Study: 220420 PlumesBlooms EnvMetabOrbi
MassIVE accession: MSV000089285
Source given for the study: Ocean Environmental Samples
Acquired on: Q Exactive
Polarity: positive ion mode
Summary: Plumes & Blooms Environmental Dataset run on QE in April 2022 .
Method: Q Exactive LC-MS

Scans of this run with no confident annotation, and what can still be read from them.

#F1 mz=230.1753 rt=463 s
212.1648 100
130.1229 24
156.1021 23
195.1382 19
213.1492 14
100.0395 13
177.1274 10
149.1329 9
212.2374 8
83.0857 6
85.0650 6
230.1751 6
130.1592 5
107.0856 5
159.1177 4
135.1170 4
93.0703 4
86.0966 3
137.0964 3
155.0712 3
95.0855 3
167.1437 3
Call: Composition C12H24NO3+; not identified further. This scan alone may not settle the call. Estimated probability 0.98.
Peak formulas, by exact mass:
230.1751 C12H24NO3+ (precursor)
213.1492 C12H21O3+ (loss of NH3)
212.1648 C12H22NO2+ (loss of H2O)
195.1382 C12H19O2+ (loss of H2O + NH3)
177.1274 C12H17O+ (loss of 2 H2O + NH3)
159.1177 C12H15+ (loss of H9NO3)
156.1021 C8H14NO2+ (loss of C4H10O)
149.1329 C11H17+ (loss of CH7NO3)
135.1170 C10H15+ (loss of C2H9NO3)
130.1592 C8H20N+
130.1229 C7H16NO+
107.0856 C8H11+
100.0395 C4H6NO2+
85.0650 C5H9O+
83.0857 C6H11+

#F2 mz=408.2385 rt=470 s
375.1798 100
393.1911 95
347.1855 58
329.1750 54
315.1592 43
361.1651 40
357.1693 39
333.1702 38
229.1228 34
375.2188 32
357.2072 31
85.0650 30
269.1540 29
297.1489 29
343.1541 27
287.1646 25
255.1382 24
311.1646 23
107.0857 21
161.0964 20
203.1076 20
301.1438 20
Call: Ion formula probably C22H34NO6+. Estimated probability 0.67.
Peak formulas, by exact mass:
347.1855 C20H27O5+ (loss of C2H7NO)
333.1702 C19H25O5+ (loss of C3H9NO)
329.1750 C20H25O4+ (loss of C2H9NO2)
315.1592 C19H23O4+ (loss of C3H11NO2)
311.1646 C20H23O3+ (loss of C2H11NO3)
297.1489 C19H21O3+
287.1646 C18H23O3+
229.1228 C15H17O2+
203.1076 C13H15O2+
161.0964 C11H13O+
107.0857 C8H11+
85.0650 C5H9O+

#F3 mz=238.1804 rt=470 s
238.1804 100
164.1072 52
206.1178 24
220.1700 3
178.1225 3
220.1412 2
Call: Ion C14H24NO2+, likely [M+H]+ of C14H23NO2; structure open. Estimated probability 0.73.
Peak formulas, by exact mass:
238.1804 C14H24NO2+ (precursor)
220.1700 C14H22NO+ (loss of H2O)
178.1225 C11H16NO+ (loss of C3H8O)
164.1072 C10H14NO+ (loss of C4H10O)

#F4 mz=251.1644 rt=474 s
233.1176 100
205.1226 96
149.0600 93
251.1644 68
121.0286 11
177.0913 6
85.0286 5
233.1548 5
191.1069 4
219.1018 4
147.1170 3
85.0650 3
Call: Ion C15H23O3+, likely [M+H]+ of C15H22O3; structure open. Estimated probability 0.90.
Peak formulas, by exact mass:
251.1644 C15H23O3+ (precursor)
233.1548 C15H21O2+ (loss of H2O)
205.1226 C13H17O2+ (loss of C2H6O)
191.1069 C12H15O2+ (loss of C3H8O)
177.0913 C11H13O2+ (loss of C4H10O)
149.0600 C9H9O2+
121.0286 C7H5O2+
85.0286 C4H5O2+

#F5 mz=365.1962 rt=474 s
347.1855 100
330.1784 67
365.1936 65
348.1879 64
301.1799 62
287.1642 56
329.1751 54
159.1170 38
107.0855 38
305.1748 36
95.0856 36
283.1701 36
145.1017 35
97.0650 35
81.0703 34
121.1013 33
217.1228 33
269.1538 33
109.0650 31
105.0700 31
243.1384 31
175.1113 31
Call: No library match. Formula: undetermined. Precursor loses H2O to 347.1855, 2 H2O to 329.1751, C2H4O2 to 305.1748, CH2O2 + H2O to 301.1799. By mass alone: 159.1170 C12H15+, 145.1017 C11H13+, 121.1013 C9H13+, 109.0650 C7H9O+, 107.0855 C8H11+, 105.0700 C8H9+, 97.0650 C6H9O+, 95.0856 C7H11+, 81.0703 C6H9+.

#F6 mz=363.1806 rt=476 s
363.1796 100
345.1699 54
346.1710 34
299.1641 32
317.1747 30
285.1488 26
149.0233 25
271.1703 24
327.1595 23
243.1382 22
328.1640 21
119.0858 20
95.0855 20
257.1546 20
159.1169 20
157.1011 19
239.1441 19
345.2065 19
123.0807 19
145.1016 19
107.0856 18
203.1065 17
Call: Ion C20H27O6+, likely [M+H]+ of C20H26O6; structure open. Estimated probability 0.90.
Peak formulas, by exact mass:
363.1796 C20H27O6+ (precursor)
345.1699 C20H25O5+ (loss of H2O)
327.1595 C20H23O4+ (loss of 2 H2O)
317.1747 C19H25O4+ (loss of CH2O2)
299.1641 C19H23O3+ (loss of CH2O2 + H2O)
285.1488 C18H21O3+ (loss of C2H6O3)
271.1703 C18H23O2+ (loss of C2H4O4)
257.1546 C17H21O2+
243.1382 C16H19O2+
239.1441 C17H19O+
203.1065 C13H15O2+
159.1169 C12H15+
157.1011 C12H13+
149.0233 C8H5O3+
145.1016 C11H13+
123.0807 C8H11O+
119.0858 C9H11+
107.0856 C8H11+
95.0855 C7H11+

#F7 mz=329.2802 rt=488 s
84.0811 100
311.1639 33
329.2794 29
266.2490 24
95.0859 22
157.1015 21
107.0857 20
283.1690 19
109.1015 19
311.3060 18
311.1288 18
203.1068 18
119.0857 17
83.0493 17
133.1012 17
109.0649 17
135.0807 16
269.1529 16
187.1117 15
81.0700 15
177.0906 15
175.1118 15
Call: [M+H]+ of C18H36N2O3; a weak lead is Lauroyl Lysine, CCCCCCCCCCCC(=O)NCCCCC(N)C(=O)O or something close to it. Likely class: Carboxylic acids and derivatives. This scan alone may not settle the call. Estimated probability 0.60.
Peak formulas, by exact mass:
329.2794 C18H37N2O3+ (precursor)
266.2490 C17H32NO+ (loss of CH5NO2)
177.0906 C11H13O2+
175.1118 C12H15O+
157.1015 C12H13+
135.0807 C9H11O+
133.1012 C10H13+
119.0857 C9H11+
109.1015 C8H13+
109.0649 C7H9O+
107.0857 C8H11+
95.0859 C7H11+
84.0811 C5H10N+
83.0493 C5H7O+
81.0700 C6H9+
Candidates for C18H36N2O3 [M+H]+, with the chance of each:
Lauroyl Lysine, CCCCCCCCCCCC(=O)NCCCCC(N)C(=O)O 0.60
Lys-C12:0, CCCCCCCCCCCC(=O)NC(CCCCN)C(=O)O 0.09
something else 0.31

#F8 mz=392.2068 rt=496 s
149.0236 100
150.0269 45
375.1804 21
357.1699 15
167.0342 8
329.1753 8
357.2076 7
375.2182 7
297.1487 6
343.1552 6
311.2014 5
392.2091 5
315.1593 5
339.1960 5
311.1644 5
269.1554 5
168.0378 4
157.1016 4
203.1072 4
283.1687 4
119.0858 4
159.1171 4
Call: Ion C21H30NO6+, likely [M+NH4]+ of C21H26O6; structure open. Estimated probability 0.86.
Peak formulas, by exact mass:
392.2091 C21H30NO6+ (precursor)
375.1804 C21H27O6+ (loss of NH3)
357.1699 C21H25O5+ (loss of H2O + NH3)
343.1552 C20H23O5+ (loss of CH7NO)
329.1753 C20H25O4+ (loss of CH5NO2)
315.1593 C19H23O4+ (loss of C2H7NO2)
311.1644 C20H23O3+ (loss of CH7NO3)
297.1487 C19H21O3+ (loss of C2H9NO3)
167.0342 C8H7O4+
149.0236 C8H5O3+

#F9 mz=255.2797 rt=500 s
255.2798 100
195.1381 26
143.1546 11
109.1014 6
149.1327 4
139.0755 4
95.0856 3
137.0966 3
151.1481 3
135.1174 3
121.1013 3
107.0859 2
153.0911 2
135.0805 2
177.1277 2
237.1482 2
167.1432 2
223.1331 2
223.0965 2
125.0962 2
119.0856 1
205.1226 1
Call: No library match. Formula: undetermined. By mass alone: 143.1546 C8H19N2+.

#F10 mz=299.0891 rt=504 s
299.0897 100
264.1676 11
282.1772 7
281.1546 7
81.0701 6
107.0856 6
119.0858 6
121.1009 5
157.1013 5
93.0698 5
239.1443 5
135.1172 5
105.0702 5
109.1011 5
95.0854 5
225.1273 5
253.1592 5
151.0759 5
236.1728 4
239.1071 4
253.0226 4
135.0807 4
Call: Ion C15H16NaO5+, likely [M+Na]+ of C15H16O5; structure open. This ion alone may not settle the call. Estimated probability 0.88.
Peak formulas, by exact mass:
299.0897 C15H16NaO5+ (precursor)
157.1013 C12H13+
151.0759 C9H11O2+
135.0807 C9H11O+
121.1009 C9H13+
119.0858 C9H11+
109.1011 C8H13+
107.0856 C8H11+
105.0702 C8H9+
95.0854 C7H11+
93.0698 C7H9+
81.0701 C6H9+

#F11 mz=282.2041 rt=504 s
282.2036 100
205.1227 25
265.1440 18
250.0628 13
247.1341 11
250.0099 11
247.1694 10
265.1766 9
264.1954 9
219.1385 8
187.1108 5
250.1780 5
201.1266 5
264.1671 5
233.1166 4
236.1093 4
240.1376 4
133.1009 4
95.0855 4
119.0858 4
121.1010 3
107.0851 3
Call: Ion formula probably C14H29NNaO3+. This ion alone may not settle the call.

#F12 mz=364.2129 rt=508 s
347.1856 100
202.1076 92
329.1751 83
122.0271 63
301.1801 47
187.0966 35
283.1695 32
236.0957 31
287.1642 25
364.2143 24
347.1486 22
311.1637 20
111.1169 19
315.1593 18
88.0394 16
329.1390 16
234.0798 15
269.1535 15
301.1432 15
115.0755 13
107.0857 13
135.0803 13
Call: Ion formula probably C20H30NO5+. This ion alone may not settle the call. Estimated probability 0.63.
Peak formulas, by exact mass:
364.2143 C20H30NO5+ (precursor)
347.1856 C20H27O5+ (loss of NH3)
329.1751 C20H25O4+ (loss of H2O + NH3)
315.1593 C19H23O4+ (loss of CH7NO)
301.1801 C19H25O3+ (loss of CH5NO2)
301.1432 C18H21O4+ (loss of C2H9NO)
287.1642 C18H23O3+ (loss of C2H7NO2)
283.1695 C19H23O2+ (loss of CH7NO3)
269.1535 C18H21O2+ (loss of C2H9NO3)
202.1076 C9H16NO4+
187.0966 C9H15O4+
135.0803 C9H11O+
115.0755 C6H11O2+
111.1169 C8H15+
107.0857 C8H11+
88.0394 C3H6NO2+

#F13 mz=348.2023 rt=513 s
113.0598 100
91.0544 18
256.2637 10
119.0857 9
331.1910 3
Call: Ion C16H30NO7+, likely [M+NH4]+ of C16H26O7; structure open. Estimated probability 0.77.
Peak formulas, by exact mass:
119.0857 C9H11+
113.0598 C6H9O2+
91.0544 C7H7+
Candidates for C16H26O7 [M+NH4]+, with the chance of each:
Tetraethylene glycol dimethacrylate, C=C(C)C(=O)OCCOCCOCCOCCOC(=O)C(=C)C 0.51
something else 0.49

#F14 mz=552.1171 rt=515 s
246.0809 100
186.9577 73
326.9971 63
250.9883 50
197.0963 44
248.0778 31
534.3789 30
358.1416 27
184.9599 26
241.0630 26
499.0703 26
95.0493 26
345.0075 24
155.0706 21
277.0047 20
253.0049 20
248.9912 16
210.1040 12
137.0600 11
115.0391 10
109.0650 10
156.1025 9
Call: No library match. Formula: undetermined. By mass alone: 156.1025 C8H14NO2+, 155.0706 C8H11O3+, 137.0600 C8H9O2+, 115.0391 C5H7O3+, 109.0650 C7H9O+, 95.0493 C6H7O+.

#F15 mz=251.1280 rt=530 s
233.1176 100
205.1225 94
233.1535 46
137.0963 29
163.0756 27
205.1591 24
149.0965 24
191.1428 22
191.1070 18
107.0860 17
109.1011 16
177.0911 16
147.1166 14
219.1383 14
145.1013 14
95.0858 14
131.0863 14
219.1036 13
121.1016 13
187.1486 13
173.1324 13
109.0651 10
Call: Ion C14H19O4+, likely [M+H]+ of C14H18O4; structure open. Estimated probability 0.85.
Peak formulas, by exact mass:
233.1176 C14H17O3+ (loss of H2O)
205.1225 C13H17O2+ (loss of CH2O2)
191.1070 C12H15O2+ (loss of C2H4O2)
177.0911 C11H13O2+ (loss of C3H6O2)
173.1324 C13H17+ (loss of CH2O4)
163.0756 C10H11O2+ (loss of C4H8O2)
149.0965 C10H13O+
147.1166 C11H15+
145.1013 C11H13+
137.0963 C9H13O+
131.0863 C10H11+
121.1016 C9H13+
109.1011 C8H13+
109.0651 C7H9O+
107.0860 C8H11+
95.0858 C7H11+

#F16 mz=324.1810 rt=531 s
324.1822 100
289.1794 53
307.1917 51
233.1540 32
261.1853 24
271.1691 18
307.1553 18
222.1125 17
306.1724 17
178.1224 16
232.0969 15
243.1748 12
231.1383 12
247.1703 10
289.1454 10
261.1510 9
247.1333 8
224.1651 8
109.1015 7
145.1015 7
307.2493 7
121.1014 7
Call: Ion formula probably C17H26NO5+. Estimated probability 0.85.
Peak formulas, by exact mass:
324.1822 C17H26NO5+ (precursor)
307.1553 C17H23O5+ (loss of NH3)
247.1703 C16H23O2+ (loss of CH3NO3)
247.1333 C15H19O3+ (loss of C2H7NO2)
233.1540 C15H21O2+ (loss of C2H5NO3)
231.1383 C15H19O2+ (loss of C2H7NO3)
224.1651 C13H22NO2+
222.1125 C12H16NO3+
178.1224 C11H16NO+
145.1015 C11H13+
121.1014 C9H13+
109.1015 C8H13+

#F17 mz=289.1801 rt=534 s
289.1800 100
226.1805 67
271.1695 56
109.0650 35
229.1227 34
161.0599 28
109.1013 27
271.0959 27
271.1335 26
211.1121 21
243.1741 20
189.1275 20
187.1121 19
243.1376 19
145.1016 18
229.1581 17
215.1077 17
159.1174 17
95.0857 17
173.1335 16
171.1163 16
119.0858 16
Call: Composition C18H25O3+; not identified further. Estimated probability 0.99.
Peak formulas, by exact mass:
289.1800 C18H25O3+ (precursor)
271.1695 C18H23O2+ (loss of H2O)
243.1741 C17H23O+ (loss of CH2O2)
243.1376 C16H19O2+ (loss of C2H6O)
229.1581 C16H21O+ (loss of C2H4O2)
229.1227 C15H17O2+ (loss of C3H8O)
215.1077 C14H15O2+ (loss of C4H10O)
211.1121 C15H15O+ (loss of C3H10O2)
189.1275 C13H17O+
187.1121 C13H15O+
173.1335 C13H17+
171.1163 C13H15+
161.0599 C10H9O2+
159.1174 C12H15+
145.1016 C11H13+
119.0858 C9H11+
109.1013 C8H13+
109.0650 C7H9O+
95.0857 C7H11+
Candidates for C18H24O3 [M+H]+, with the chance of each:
CC(C=CC1(O)C(C)=C(C2CC2)C(=O)CC1(C)C)=CC=O 0.08
Hynapene B, CC1=C(C=CC=CC(=O)O)C2C(C)CC(C)CC2CC1=O 0.03
CC(=O)C=CC=C(C)C=CC1=C(C)C(=O)C(O)CC1(C)C 0.03
something else 0.86

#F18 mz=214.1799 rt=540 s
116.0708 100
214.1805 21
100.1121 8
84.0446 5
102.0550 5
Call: [M+H]+ of C12H23NO2; a weak lead is 1-heptan-2-ylpyrrolidine-2-carboxylic acid, CCCCCC(C)N1CCCC1C(=O)O or something close to it. Estimated probability 0.50.
Peak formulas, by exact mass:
214.1805 C12H24NO2+ (precursor)
116.0708 C5H10NO2+ (loss of C7H14)
102.0550 C4H8NO2+
100.1121 C6H14N+
84.0446 C4H6NO+
Candidates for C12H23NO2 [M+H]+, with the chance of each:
1-heptan-2-ylpyrrolidine-2-carboxylic acid, CCCCCC(C)N1CCCC1C(=O)O 0.38
something else 0.62

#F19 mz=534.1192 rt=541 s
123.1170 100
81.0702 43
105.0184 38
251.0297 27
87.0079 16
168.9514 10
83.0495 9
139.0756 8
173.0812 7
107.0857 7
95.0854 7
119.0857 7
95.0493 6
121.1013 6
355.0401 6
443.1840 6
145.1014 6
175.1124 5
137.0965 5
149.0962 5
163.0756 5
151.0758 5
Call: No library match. Ranked ion formulas (unconfirmed): C31H20NO8+, score 0.60. Top candidate: [M+H]+ of C31H19NO8. Under C31H20NO8+: main product ions: 105.0184 C3H5O4+, 95.0493 C6H7O+, 87.0079 C3H3O3+, 83.0495 C5H7O+.

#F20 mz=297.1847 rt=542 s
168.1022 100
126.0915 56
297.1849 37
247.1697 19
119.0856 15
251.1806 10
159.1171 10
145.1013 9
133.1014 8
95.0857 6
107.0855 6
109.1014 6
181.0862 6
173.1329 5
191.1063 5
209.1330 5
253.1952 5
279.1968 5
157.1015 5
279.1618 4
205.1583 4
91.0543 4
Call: Composition C20H25O2+; not identified further. Much of the strong signal is not assigned to this ion.

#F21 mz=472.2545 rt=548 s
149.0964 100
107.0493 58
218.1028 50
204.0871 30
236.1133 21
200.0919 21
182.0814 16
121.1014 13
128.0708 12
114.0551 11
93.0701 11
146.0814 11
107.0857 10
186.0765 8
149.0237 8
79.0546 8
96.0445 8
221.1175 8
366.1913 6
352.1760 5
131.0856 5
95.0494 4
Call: Ion formula probably C23H38NO9+. Estimated probability 0.77.
Peak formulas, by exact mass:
366.1913 C19H28NO6+
352.1760 C18H26NO6+
236.1133 C9H18NO6+
221.1175 C13H17O3+
218.1028 C9H16NO5+
204.0871 C8H14NO5+
200.0919 C9H14NO4+
186.0765 C8H12NO4+
182.0814 C9H12NO3+
149.0964 C10H13O+
149.0237 C8H5O3+
146.0814 C6H12NO3+
131.0856 C10H11+
128.0708 C6H10NO2+
121.1014 C9H13+
114.0551 C5H8NO2+
107.0857 C8H11+
107.0493 C7H7O+
96.0445 C5H6NO+
95.0494 C6H7O+
93.0701 C7H9+
79.0546 C6H7+

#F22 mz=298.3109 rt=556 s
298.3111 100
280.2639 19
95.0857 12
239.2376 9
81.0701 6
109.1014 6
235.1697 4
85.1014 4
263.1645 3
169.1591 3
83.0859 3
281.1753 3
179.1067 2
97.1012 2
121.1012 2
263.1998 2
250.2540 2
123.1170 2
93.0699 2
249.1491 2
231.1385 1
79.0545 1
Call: Ion formula probably C19H40NO+. Estimated probability 0.72.
Peak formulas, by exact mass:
298.3111 C19H40NO+ (precursor)
250.2540 C17H32N+ (loss of C2H8O)
239.2376 C16H31O+ (loss of C3H9N)
169.1591 C11H21O+
123.1170 C9H15+
121.1012 C9H13+
109.1014 C8H13+
97.1012 C7H13+
95.0857 C7H11+
93.0699 C7H9+
85.1014 C6H13+
83.0859 C6H11+
81.0701 C6H9+
79.0545 C6H7+
